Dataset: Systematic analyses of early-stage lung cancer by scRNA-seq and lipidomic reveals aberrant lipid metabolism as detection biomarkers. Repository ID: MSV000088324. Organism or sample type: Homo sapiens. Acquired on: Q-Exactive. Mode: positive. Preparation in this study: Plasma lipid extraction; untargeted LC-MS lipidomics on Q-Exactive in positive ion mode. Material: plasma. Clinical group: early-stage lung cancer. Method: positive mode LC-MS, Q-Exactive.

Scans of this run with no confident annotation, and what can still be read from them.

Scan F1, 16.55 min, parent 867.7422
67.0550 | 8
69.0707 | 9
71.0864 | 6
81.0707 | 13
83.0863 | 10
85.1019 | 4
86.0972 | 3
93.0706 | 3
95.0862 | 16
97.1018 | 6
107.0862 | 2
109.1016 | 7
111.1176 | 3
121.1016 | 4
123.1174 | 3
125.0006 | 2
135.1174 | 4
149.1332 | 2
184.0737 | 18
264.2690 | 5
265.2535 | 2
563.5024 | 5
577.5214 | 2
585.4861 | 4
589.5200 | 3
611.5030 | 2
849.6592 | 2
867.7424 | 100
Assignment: Fragments with one fitting formula: 149.1332 C11H17+, 135.1174 C10H15+, 123.1174 C9H15+, 121.1016 C9H13+, 111.1176 C8H15+, 109.1016 C8H13+, 107.0862 C8H11+, 97.1018 C7H13+, 95.0862 C7H11+, 93.0706 C7H9+, 86.0972 C5H12N+, 85.1019 C6H13+, 83.0863 C6H11+, 81.0707 C6H9+, 71.0864 C5H11+, 69.0707 C5H9+, 67.0550 C5H7+.

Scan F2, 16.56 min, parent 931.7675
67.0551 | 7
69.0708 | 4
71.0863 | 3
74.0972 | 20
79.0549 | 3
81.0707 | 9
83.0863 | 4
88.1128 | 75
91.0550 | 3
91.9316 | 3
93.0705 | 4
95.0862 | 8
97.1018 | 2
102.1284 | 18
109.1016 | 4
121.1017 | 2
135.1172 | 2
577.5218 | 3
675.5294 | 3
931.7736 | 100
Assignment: The ion is C59H104NaO6+. Another ion of the same compound would help confirm this. Much of the strong signal is not assigned to this ion.

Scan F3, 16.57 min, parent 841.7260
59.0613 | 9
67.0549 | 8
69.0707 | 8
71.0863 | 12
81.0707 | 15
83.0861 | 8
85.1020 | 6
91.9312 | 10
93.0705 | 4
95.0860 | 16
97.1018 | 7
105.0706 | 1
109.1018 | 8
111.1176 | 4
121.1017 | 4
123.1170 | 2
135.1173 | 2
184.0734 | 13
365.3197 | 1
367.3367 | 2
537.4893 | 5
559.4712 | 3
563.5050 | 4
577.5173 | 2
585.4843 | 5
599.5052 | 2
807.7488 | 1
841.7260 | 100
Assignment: Fragments with one fitting formula: 135.1173 C10H15+, 121.1017 C9H13+, 111.1176 C8H15+, 109.1018 C8H13+, 105.0706 C8H9+, 97.1018 C7H13+, 95.0860 C7H11+, 93.0705 C7H9+, 85.1020 C6H13+, 83.0861 C6H11+, 81.0707 C6H9+, 71.0863 C5H11+, 69.0707 C5H9+, 67.0549 C5H7+, 59.0613 C2H7N2+.

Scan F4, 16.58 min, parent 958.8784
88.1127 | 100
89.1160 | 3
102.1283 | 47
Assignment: Tentative composition C61H116NO6+. This scan alone may not settle the call. (p = 0.82)

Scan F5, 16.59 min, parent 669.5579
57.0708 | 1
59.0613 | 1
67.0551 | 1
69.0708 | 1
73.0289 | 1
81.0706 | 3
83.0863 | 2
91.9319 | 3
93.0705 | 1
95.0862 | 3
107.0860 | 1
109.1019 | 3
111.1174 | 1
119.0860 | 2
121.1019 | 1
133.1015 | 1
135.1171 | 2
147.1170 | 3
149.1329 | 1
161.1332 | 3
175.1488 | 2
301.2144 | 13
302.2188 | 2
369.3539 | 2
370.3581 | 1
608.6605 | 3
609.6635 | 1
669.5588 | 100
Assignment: Tentatively the lipid CE 18:3 (C45H74O2, [M+Na]+). This scan alone may not settle the call. (p = 0.68).
Assigned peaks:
  57.0708 C4H9+
  67.0551 C5H7+
  69.0708 C5H9+
  73.0289 C3H5O2+
  81.0706 C6H9+
  83.0863 C6H11+
  93.0705 C7H9+
  95.0862 C7H11+
  107.0860 C8H11+
  109.1019 C8H13+
  111.1174 C8H15+
  119.0860 C9H11+
  121.1019 C9H13+
  133.1015 C10H13+
  135.1171 C10H15+
  147.1170 C11H15+
  161.1332 C12H17+
  175.1488 C13H19+
  301.2144 C18H30NaO2+
  669.5588 C45H74NaO2+ precursor

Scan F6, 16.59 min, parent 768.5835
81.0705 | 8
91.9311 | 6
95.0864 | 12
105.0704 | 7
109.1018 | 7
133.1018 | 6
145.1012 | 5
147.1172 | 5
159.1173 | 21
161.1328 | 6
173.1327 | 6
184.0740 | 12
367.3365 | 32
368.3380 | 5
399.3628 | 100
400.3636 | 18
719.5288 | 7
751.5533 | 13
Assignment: Tentative composition C40H82NO12+. The call may need more than this one scan. (p = 0.54).
Possible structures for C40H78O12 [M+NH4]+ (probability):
  CCCCCCCCCCCC(=O)OCCOCCOCCOCCOCCOCCOCCOCCOCCOC(=O)CCCCCCCCC: 0.20
  something else: 0.80
Assigned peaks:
  81.0705 C6H9+
  95.0864 C7H11+
  105.0704 C8H9+
  109.1018 C8H13+
  133.1018 C10H13+
  145.1012 C11H13+
  147.1172 C11H15+
  159.1173 C12H15+
  161.1328 C12H17+
  173.1327 C13H17+
  367.3365 C27H43+
  399.3628 C28H47O+
  719.5288 C39H75O11+ (CH7NO lost)

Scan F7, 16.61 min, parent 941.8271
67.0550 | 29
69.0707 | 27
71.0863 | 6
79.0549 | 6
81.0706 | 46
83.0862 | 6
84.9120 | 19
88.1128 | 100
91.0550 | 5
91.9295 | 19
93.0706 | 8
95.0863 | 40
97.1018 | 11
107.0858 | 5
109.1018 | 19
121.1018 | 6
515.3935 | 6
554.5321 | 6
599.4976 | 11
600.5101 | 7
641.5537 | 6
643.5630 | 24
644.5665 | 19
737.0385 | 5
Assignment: Tentative composition C59H109N2O6+. Another ion of the same compound would help confirm this. (p = 0.88).
Assigned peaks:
  67.0550 C5H7+
  69.0707 C5H9+
  71.0863 C5H11+
  79.0549 C6H7+
  81.0706 C6H9+
  83.0862 C6H11+
  88.1128 C5H14N+
  91.0550 C7H7+
  93.0706 C7H9+
  95.0863 C7H11+
  97.1018 C7H13+
  107.0858 C8H11+
  109.1018 C8H13+
  121.1018 C9H13+
  515.3935 C36H51O2+
  554.5321 C38H68NO+
  599.4976 C34H67N2O6+
  643.5630 C37H75N2O6+
  644.5665 C41H74NO4+

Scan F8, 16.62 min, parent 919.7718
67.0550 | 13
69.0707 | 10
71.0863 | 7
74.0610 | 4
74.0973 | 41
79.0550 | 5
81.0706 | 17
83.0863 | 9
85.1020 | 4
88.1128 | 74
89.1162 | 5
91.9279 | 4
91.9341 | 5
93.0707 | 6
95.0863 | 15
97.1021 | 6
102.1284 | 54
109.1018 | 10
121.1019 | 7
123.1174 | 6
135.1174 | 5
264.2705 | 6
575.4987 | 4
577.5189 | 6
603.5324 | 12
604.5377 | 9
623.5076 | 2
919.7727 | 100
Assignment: The ion is C58H104NaO6+. Another ion of the same compound would help confirm this. Much of the strong signal is not assigned to this ion.
